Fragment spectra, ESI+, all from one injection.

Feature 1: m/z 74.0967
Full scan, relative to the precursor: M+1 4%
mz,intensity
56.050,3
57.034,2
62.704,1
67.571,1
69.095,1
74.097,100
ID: Composition C4H12N+; not identified further. It comes off at 20.2 min. Energy setting: 40.

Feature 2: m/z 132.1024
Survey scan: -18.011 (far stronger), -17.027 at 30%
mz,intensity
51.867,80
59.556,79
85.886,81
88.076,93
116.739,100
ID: Composition C6H14NO2+; not identified further. A better scan would help confirm this. Much of the strong signal is not assigned to this ion. It comes off at 20.2 min. Energy setting: 40.

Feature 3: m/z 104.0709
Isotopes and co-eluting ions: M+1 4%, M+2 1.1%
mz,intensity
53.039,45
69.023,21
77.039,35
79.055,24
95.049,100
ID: Tentative composition C4H10NO2+. Much of the strong signal is not assigned to this ion. It comes off at 20.2 min. Energy setting: 40.

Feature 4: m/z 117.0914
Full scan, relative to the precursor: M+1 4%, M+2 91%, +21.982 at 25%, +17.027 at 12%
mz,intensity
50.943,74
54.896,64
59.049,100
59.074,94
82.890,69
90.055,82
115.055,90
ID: Composition C6H13O2+; not identified further. Possibly formed in the source. Much of the strong signal is not assigned to this ion. It comes off at 20.2 min. Energy setting: 40.

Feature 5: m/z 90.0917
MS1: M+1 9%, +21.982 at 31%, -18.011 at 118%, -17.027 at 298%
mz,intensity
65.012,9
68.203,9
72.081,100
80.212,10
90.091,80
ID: [M+H]+ of C4H11NO, probably Dimethylethanolamine, CN(C)CCO. Likely class: Organonitrogen compounds. A better scan would help confirm this. Confidence 0.76. It comes off at 20.2 min. Energy setting: 40.
Fragment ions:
72.081 C4H10N+ loss of H2O
90.091 C4H12NO+ (precursor)
Candidates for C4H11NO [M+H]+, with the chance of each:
Dimethylethanolamine, CN(C)CCO: 76%
other: 24%

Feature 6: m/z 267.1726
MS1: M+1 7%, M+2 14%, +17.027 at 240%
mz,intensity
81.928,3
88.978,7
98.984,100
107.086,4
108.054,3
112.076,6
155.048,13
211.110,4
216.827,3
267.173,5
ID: [M+H]+ of C12H27O4P, probably Tributyl phosphate, CCCCOP(=O)(OCCCC)OCCCC. Likely class: Organic phosphoric acids and derivatives. Confidence 0.89. It comes off at 20.2 min. Energy setting: 40.
Fragment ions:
98.984 H4O4P+ loss of C12H24
155.048 C4H12O4P+ loss of C8H16
211.110 C8H20O4P+ (piece *OP(=O)(OCCCC)OCCCC)
267.173 C12H28O4P+ (precursor)
Candidates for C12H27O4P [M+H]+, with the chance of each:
Tributyl phosphate, CCCCOP(=O)(OCCCC)OCCCC: 89%
other: 11%

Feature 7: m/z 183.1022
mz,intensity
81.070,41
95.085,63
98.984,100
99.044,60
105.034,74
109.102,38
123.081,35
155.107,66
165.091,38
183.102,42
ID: Composition C10H15O3+; not identified further. Confidence 1.00. The spectrum may be mixed. It comes off at 20.2 min. Energy setting: 40.
Fragment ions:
81.070 C6H9+ loss of C4H6O3
95.085 C7H11+ loss of C3H4O3
99.044 C5H7O2+ loss of C5H8O
105.034 C7H5O+ loss of C3H10O2
109.102 C8H13+ loss of C2H2O3
123.081 C8H11O+ loss of C2H4O2
155.107 C9H15O2+ loss of CO
165.091 C10H13O2+ loss of H2O
183.102 C10H15O3+ (precursor)

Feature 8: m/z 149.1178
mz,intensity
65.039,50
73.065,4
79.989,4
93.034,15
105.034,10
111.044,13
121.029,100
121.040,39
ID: Tentative composition C7H17O3+. The spectrum may be mixed. It comes off at 20.3 min. Energy setting: 40.

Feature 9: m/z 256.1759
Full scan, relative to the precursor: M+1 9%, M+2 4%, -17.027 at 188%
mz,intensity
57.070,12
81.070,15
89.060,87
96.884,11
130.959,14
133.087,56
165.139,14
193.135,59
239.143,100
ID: Composition C10H26NO6+; not identified further. A better scan would help confirm this. It comes off at 20.3 min. Energy setting: 40.

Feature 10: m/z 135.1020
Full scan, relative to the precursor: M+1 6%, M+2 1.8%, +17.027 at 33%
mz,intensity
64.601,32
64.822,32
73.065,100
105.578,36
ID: Ion C6H15O3+, likely [M+H]+ of C6H14O3; structure open. A better scan would help confirm this. Confidence 0.73. It comes off at 20.3 min. Energy setting: 40.
Fragment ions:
73.065 C4H9O+ loss of C2H6O2
Candidates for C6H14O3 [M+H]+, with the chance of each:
2-(2-Ethoxyethoxy)ethanol, CCOCCOCCO: 31%
1-methoxy-2-(methoxymethoxy)propane, COCOC(C)COC: 4%
other: 65%

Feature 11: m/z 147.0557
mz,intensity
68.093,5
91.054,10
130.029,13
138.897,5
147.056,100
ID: Ion C8H7N2O+, likely [M+H]+ of C8H6N2O; structure open. Confidence 0.72. The spectrum may be mixed. It comes off at 20.3 min. Energy setting: 40.
Fragment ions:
91.054 C7H7+ loss of CN2O
147.056 C8H7N2O+ (precursor)
Candidates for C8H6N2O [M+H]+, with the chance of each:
2-aminoindol-3-one, NC1=Nc2ccccc2C1=O: 26%
3-imino-1-pyridin-3-ylprop-2-en-1-one, N=C=CC(=O)c1cccnc1: 12%
cyclopenta[c]pyrrole-5-carboxamide, NC(=O)C1=CC2=CN=CC2=C1: 10%
4-cyanobenzamide, N#Cc1ccc(C(N)=O)cc1: 9%
other: 43%

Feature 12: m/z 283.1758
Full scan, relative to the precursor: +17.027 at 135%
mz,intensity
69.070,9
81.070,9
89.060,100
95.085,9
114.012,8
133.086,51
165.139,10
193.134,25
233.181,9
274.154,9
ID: Tentatively Hexaethylene glycol, OCCOCCOCCOCCOCCOCCO (C12H26O7, [M+H]+). Likely class: Organooxygen compounds. Confidence 0.66. It comes off at 20.3 min. Energy setting: 40.
Fragment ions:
69.070 C5H9+
81.070 C6H9+
89.060 C4H9O2+ loss of C8H18O5
95.085 C7H11+ loss of C5H16O7
133.086 C6H13O3+ loss of C6H14O4
Candidates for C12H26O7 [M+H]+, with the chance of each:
Hexaethylene glycol, OCCOCCOCCOCCOCCOCCO: 66%
COC(COCCOCCOCCOCCO)OC: 4%
other: 30%

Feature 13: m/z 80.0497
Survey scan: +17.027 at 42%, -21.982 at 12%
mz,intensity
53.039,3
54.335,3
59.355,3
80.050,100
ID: Composition C5H6N+; not identified further. Possibly formed in the source. It comes off at 20.3 min. Energy setting: 40.

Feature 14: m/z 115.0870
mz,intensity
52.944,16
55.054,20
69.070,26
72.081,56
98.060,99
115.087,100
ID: Formula candidates: C5H11N2O+, score 0.94. If right, neutral C5H10N2O, [M+H]+. Under C5H11N2O+: fragments: 98.060 C5H8NO+, 72.081 C4H10N+, 55.054 C4H7+. Neutral losses: NH3 to 98.060, HNCO to 72.081. The spectrum may be mixed. It comes off at 20.4 min. Energy setting: 40.

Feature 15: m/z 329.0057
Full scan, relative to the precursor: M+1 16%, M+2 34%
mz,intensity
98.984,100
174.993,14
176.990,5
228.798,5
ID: Composition C9H19Cl3O4P+; not identified further. Likely class: Organic phosphoric acids and derivatives. What was isolated is the M+2 isotope of that ion. Confidence 0.96. It comes off at 20.4 min. Energy setting: 40.

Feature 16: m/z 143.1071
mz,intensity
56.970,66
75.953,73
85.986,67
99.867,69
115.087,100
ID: Ion C8H15O2+, likely [M+H]+ of C8H14O2; structure open. The spectrum may be mixed. It comes off at 20.4 min. Energy setting: 40.

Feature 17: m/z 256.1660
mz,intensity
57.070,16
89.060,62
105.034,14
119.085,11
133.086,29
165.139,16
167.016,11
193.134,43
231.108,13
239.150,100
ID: Tentative composition C12H22N3O3+. The call may need more than this one scan. Confidence 0.68. The spectrum may be mixed. It comes off at 20.4 min. Energy setting: 40.
Fragment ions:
57.070 C4H9+ loss of C8H13N3O3
105.034 C7H5O+ loss of C5H17N3O2
165.139 C10H17N2+ loss of C2H5NO3
193.134 C11H17N2O+ loss of CH5NO2

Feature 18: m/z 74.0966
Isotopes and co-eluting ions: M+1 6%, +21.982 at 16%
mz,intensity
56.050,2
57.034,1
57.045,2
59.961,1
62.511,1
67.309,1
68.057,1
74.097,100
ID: Composition C4H12N+; not identified further. It comes off at 20.4 min. Energy setting: 40.

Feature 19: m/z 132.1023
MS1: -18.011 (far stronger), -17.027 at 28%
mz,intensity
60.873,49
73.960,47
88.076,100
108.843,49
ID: Composition C6H14NO2+; not identified further. Much of the strong signal is not assigned to this ion. It comes off at 20.4 min. Energy setting: 40.

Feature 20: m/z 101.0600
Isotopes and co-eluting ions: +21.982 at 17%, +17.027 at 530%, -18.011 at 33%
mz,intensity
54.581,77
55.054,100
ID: Ion C5H9O2+, likely [M+H]+ of C5H8O2; structure open. A better scan would help confirm this. Confidence 0.73. It comes off at 20.4 min. Energy setting: 40.
Fragment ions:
55.054 C4H7+ loss of CH2O2
Candidates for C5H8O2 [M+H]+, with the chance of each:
Tiglic acid, CC=C(C)C(=O)O: 30%
Acetylacetone, CC(=O)CC(C)=O: 9%
3,3-Dimethylacrylic acid, CC(C)=CC(=O)O: 7%
other: 54%

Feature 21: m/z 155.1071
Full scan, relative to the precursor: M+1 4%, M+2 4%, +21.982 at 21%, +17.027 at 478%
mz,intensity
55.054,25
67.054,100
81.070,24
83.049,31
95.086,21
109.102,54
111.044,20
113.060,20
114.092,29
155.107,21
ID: Ion C9H15O2+, likely [M+H]+ of C9H14O2; structure open. Confidence 0.90. It comes off at 20.4 min. Energy setting: 40.
Fragment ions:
55.054 C4H7+ loss of C5H8O2
67.054 C5H7+ loss of C4H8O2
81.070 C6H9+ loss of C3H6O2
83.049 C5H7O+ loss of C4H8O
95.086 C7H11+ loss of C2H4O2
109.102 C8H13+ loss of CH2O2
111.044 C6H7O2+ loss of C3H8
113.060 C6H9O2+ loss of C3H6
155.107 C9H15O2+ (precursor)

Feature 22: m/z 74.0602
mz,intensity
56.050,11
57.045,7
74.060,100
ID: Ion C3H8NO+, likely [M+H]+ of C3H7NO; structure open. Confidence 0.98. The spectrum may be mixed. It comes off at 20.4 min. Energy setting: 40.
Fragment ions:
56.050 C3H6N+ loss of H2O
74.060 C3H8NO+ (precursor)
Candidates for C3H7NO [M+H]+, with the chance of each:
N-Methylacetamide, CNC(C)=O: 29%
Dimethylformamide, CN(C)C=O: 8%
Oxazolidine, C1COCN1: 5%
Acetone oxime, CC(C)=NO: 5%
Propanamide, CCC(N)=O: 4%
other: 49%

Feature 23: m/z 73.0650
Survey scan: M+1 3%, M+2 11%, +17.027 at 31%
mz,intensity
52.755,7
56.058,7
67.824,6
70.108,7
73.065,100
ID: Composition C4H9O+; not identified further. This ion alone may not settle the call. It comes off at 20.4 min. Energy setting: 40.

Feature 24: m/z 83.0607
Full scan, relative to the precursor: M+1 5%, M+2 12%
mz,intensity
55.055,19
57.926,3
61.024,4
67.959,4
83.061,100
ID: Composition C4H7N2+; not identified further. It comes off at 20.4 min. Energy setting: 40.

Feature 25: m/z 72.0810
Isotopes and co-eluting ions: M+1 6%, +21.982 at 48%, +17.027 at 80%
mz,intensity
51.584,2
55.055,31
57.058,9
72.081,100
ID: Composition C4H10N+; not identified further. Confidence 1.00. It comes off at 20.4 min. Energy setting: 40.
Fragment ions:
55.055 C4H7+ loss of NH3
72.081 C4H10N+ (precursor)

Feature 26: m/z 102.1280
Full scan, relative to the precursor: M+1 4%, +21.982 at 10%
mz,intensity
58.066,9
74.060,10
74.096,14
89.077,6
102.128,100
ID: Ion C6H16N+, likely [M+H]+ of C6H15N; structure open. Likely class: Organonitrogen compounds. Confidence 0.83. It comes off at 20.5 min. Energy setting: 40.
Fragment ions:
58.066 C3H8N+ loss of C3H8
74.096 C4H12N+ loss of C2H4
102.128 C6H16N+ (precursor)
Candidates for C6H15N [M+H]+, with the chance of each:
Triethylamine, CCN(CC)CC: 41%
hexylamine, CCCCCCN: 20%
1,3-Dimethylbutylamine, CC(C)CC(C)N: 5%
other: 34%

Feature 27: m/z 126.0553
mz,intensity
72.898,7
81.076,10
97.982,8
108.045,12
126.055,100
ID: Composition C6H8NO2+; not identified further. The spectrum may be mixed. It comes off at 20.5 min. Energy setting: 40.

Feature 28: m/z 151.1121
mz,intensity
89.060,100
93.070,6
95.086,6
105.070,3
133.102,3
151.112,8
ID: Composition C10H15O+; not identified further. Much of the strong signal is not assigned to this ion. The spectrum may be mixed. It comes off at 20.5 min. Energy setting: 40.

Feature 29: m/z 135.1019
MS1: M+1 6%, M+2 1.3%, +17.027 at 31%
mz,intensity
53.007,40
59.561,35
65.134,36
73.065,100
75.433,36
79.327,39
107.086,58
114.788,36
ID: Ion C6H15O3+, likely [M+H]+ of C6H14O3; structure open. Much of the strong signal is not assigned to this ion. It comes off at 20.5 min. Energy setting: 40.

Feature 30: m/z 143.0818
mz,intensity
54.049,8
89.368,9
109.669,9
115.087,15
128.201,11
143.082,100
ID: Composition C6H11N2O2+; not identified further. A better scan would help confirm this. The spectrum may be mixed. It comes off at 20.5 min. Energy setting: 40.

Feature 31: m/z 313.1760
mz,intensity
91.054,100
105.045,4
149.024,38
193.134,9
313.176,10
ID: Formula candidates: C15H25N2O5+, score 0.89. If right, neutral C15H24N2O5, [M+H]+. Under C15H25N2O5+: fragments: 193.134 C11H17N2O+, 149.024 C8H5O3+, 91.054 C7H7+. The spectrum may be mixed. It comes off at 20.5 min. Energy setting: 40.

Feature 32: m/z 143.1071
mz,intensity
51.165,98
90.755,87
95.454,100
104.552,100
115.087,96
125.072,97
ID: Composition C8H15O2+; not identified further. A better scan would help confirm this. The spectrum may be mixed. It comes off at 20.6 min. Energy setting: 40.

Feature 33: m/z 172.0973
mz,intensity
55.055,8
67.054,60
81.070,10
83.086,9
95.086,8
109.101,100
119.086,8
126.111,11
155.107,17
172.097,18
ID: Composition C8H14NO3+; not identified further. The spectrum may be mixed. It comes off at 20.6 min. Energy setting: 40.

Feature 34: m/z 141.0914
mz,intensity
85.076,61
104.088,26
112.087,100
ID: Composition C8H13O2+; not identified further. The spectrum may be mixed. It comes off at 20.6 min. Energy setting: 40.

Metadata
Acquired on: Thermo Q Exactive HF-X Orbitrap
Study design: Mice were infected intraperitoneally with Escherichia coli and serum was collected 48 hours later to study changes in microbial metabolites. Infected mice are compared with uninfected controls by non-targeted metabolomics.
Method: positive ion data-dependent MS/MS
Run type: pooled QC
Sample: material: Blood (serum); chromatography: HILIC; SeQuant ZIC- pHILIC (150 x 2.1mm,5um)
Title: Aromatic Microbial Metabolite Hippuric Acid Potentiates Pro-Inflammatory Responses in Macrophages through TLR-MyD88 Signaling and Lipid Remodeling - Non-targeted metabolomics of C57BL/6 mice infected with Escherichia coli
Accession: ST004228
